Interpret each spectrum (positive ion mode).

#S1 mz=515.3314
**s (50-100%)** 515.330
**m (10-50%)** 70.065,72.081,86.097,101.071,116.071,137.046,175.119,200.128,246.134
Ion C22H43N8O6+, likely [M+H]+ of C22H42N8O6; structure open. Class: Polypeptides. This scan alone may not settle the call. Confidence 0.87. RT = 28 s.
Fragment ions: 515.330: precursor | 200.128: C10H18NO3+ | 175.119: C6H15N4O2+ | 137.046: C5H5N4O+ | 116.071: C5H10NO2+ | 101.071: C4H9N2O+ | 86.097: C5H12N+ | 72.081: C4H10N+ | 70.065: C4H8N+

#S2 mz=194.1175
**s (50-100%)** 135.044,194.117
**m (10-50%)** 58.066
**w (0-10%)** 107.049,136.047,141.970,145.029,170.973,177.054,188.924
The ion is C11H16NO2+. This scan alone may not settle the call. Confidence 0.98. RT = 3 s.
Structure candidates for C11H16NO2 [M]+, most likely first: (4-carboxyphenyl)methyl-trimethylazanium, C[N+](C)(C)Cc1ccc(C(=O)O)cc1 30% | (3-carboxyphenyl)methyl-trimethylazanium, C[N+](C)(C)Cc1cccc(C(=O)O)c1 3% | something else 67%
Fragment ions: 194.117: precursor | 135.044: C8H7O2+ loss of C3H9N | 107.049: C7H7O+ loss of C4H9NO | 58.066: C3H8N+

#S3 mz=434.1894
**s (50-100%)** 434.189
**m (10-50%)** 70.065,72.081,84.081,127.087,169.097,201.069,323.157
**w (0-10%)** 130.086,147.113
Ion C17H32N5O4S2+, likely [M+H]+ of C17H31N5O4S2; structure open. This scan alone may not settle the call. Confidence 0.80. RT = 18 s.
Fragment ions: 434.189: precursor | 323.157: C12H27N4O2S2+ | 169.097: C8H13N2O2+ | 147.113: C6H15N2O2+ | 130.086: C6H12NO2+ | 127.087: C6H11N2O+ | 84.081: C5H10N+ | 72.081: C4H10N+ | 70.065: C4H8N+

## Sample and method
Source: Mus musculus
Acquired on: Q Exactive
Study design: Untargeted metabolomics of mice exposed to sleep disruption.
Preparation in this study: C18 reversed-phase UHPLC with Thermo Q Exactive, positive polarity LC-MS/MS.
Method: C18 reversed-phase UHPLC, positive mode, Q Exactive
Strain: C57BL/6N
Treatment: sleep disruption (group not specified)
Project: ONR MouseStudy
Keywords: Sleep disruption
MassIVE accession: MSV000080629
